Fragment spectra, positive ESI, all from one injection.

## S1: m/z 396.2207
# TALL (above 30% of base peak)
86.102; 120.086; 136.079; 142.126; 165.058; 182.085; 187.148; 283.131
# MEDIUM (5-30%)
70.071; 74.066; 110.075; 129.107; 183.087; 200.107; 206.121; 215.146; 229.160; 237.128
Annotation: Best ion formula, uncertain: C24H30NO4+. A better scan would help confirm this. Much of the strong signal is not assigned to this ion. Retention 3.1 min.

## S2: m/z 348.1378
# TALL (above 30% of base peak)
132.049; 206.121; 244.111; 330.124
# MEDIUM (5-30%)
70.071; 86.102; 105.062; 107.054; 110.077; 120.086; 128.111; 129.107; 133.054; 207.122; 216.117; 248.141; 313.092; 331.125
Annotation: No confident formula. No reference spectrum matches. Retention 3.1 min.

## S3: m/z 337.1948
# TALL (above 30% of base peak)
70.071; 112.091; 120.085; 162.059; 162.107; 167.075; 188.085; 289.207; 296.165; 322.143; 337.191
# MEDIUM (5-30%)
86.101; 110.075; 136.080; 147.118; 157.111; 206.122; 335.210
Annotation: Likely calcium adduct ion: CaC14H35NO3S+. Retention 3.2 min.

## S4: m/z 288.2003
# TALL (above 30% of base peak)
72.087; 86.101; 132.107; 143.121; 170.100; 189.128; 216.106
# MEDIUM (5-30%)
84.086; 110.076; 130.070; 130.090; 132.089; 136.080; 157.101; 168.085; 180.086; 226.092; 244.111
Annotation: No confident formula. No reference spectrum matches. Retention 3.2 min.

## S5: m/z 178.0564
# TALL (above 30% of base peak)
132.049 [C5H10NOS+]; 178.054 [C6H12NO3S+ (precursor)]
# MEDIUM (5-30%)
104.055 [C4H10NS+]; 105.050; 110.066; 135.037; 136.044 [C4H10NO2S+]; 146.063; 150.058; 160.042 [C6H10NO2S+]
# SHORT (below 5%)
92.054 [C3H10NS+]; 122.067; 128.054; 133.053; 174.991
Annotation: Best ion formula, uncertain: C6H12NO3S+. Retention 3.2 min.

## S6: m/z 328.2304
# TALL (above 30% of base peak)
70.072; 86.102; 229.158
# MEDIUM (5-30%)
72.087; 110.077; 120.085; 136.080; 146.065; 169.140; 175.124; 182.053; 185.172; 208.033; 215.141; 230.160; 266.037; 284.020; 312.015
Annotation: Best ion formula, uncertain: C21H30NO2+. The call may need more than this one scan. Much of the strong signal is not assigned to this ion. Retention 3.2 min.

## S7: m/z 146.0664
# TALL (above 30% of base peak)
128.054 [C6H10NS+]; 146.064 [C6H12NOS+ (precursor)]
# MEDIUM (5-30%)
91.060 [C4H11S+]; 105.050; 117.062; 118.069 [C5H12NS+]; 129.051; 130.046
# SHORT (below 5%)
77.044; 95.054; 101.043; 119.054
Annotation: Likely formula C6H11NOS ([M+H]+, ion C6H12NOS+). Retention 3.2 min.

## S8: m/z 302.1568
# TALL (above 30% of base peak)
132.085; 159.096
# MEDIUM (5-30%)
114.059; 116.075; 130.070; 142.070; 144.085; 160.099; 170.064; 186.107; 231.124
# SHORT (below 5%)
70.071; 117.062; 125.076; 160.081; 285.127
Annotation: Tentative formulas, best first: C13H24N3O3S+ 0.20. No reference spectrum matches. Retention 3.3 min.

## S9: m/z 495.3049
# TALL (above 30% of base peak)
495.299 [C28H39N4O4+ (precursor)]
# MEDIUM (5-30%)
112.117; 155.122; 225.094 [C15H13O2+]; 421.215 [C25H29N2O4+]; 452.256 [C26H34N3O4+]; 466.272 [C27H36N3O4+]; 467.276; 478.272 [C28H36N3O4+]
# SHORT (below 5%)
100.081; 129.143; 229.206; 253.090; 324.162 [C20H22NO3+]; 350.178 [C22H24NO3+]; 422.219; 453.260; 479.275
Annotation: Likely formula C28H38N4O4 ([M+H]+, ion C28H39N4O4+). Class: Macrolactams. Retention 3.3 min.
Chance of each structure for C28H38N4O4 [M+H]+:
  O=C1CC2NCCCNCCCCN(CCCN1)C(=O)CCc1ccc(O)c(c1)Oc1ccc2cc1 (in silico) 0.17
  not listed 0.83

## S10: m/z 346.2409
# TALL (above 30% of base peak)
187.148 [C14H19+]
# MEDIUM (5-30%)
74.065; 86.102; 101.076; 110.076; 120.086; 142.128; 143.123; 188.152
# SHORT (below 5%)
124.115; 169.137; 215.143
Annotation: Best ion formula, uncertain: C21H32NO3+. A better scan would help confirm this. Retention 3.4 min.

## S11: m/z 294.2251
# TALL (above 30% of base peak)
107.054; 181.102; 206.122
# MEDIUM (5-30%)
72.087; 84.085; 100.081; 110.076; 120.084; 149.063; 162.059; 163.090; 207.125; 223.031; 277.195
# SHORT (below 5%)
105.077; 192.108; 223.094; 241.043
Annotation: Tentative formulas, best first: C13H32N3O2S+ 0.26. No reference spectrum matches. Retention 3.5 min.

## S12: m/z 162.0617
# TALL (above 30% of base peak)
116.054 [C5H10NS+]; 162.059 [C6H12NO2S+ (precursor)]
# MEDIUM (5-30%)
89.044 [C4H9S+]; 120.049 [C4H10NOS+]; 144.049 [C6H10NOS+]
# SHORT (below 5%)
90.046; 92.054 [C3H10NS+]; 94.071; 117.058; 134.064 [C5H12NOS+]; 145.054
Annotation: Likely formula C6H11NO2S ([M+H]+, ion C6H12NO2S+). Retention 3.5 min.

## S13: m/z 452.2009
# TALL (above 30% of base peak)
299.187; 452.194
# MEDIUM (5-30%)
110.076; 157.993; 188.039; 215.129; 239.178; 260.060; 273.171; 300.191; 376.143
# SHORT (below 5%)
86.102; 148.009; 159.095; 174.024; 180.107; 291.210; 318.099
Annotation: Tentative formulas, best first: C25H30N3O3S+ 0.13. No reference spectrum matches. Retention 3.6 min.

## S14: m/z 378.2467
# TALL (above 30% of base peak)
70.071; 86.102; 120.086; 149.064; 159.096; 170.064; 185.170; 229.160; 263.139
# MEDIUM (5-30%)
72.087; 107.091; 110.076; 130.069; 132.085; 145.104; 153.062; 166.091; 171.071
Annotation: No confident formula. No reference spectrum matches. Retention 3.9 min.

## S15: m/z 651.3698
# TALL (above 30% of base peak)
229.159; 264.126 [C14H18NO4+]; 282.137 [C14H20NO5+]; 311.178; 339.173 [C20H23N2O3+]; 341.189; 359.199 [C20H27N2O4+]; 369.183 [C21H25N2O4+]; 377.209; 387.194 [C21H27N2O5+]; 405.205 [C21H29N2O6+]; 452.258; 482.266; 500.276 [C27H38N3O6+]; 536.237
# MEDIUM (5-30%)
116.076; 388.197; 567.320
Annotation: Likely formula C32H50N4O10 ([M+H]+, ion C32H51N4O10+). A better scan would help confirm this. Retention 4.1 min.
Chance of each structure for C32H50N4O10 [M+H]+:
  CC(C)CC(NC(=O)C(Cc1ccccc1)NCC(=O)C(O)C(O)C(O)CO)C(=O)NC(CC(C)C)C(=O)N1CCCC1C(=O)O (in silico) 0.13
  not listed 0.87

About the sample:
Organism: Mus musculus
Mass spectrometer: impact
Infection phase: post
Material: feces
Time: day 21 post-infection
Method: LC-MS C18 positive ESI, maXis Impact
Extract: 50% methanol
Health: healthy
Latitude and longitude as deposited: 32.84 N, 117.26 W
Treatment: uninfected control
Tags: Chagas, fecal, Trypanosoma cruzi
MassIVE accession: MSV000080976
